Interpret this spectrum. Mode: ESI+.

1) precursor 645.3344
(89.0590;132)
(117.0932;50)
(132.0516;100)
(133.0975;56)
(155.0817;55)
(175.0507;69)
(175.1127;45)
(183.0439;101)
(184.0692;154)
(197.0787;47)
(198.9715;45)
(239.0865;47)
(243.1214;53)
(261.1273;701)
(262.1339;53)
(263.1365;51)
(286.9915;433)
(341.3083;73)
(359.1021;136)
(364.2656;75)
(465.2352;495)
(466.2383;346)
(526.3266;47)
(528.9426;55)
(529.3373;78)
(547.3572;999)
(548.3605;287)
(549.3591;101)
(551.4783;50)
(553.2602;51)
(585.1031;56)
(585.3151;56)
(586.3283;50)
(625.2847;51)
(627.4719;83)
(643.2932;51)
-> Neutral losses: H3PO4 to 547.3572. Low-mass fragments fit 89.0590 C4H9O2+. Elutes at 567 s.

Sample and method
Sample origin: Mus musculus
Instrument: maXis
Health: autism spectrum disorder model
Data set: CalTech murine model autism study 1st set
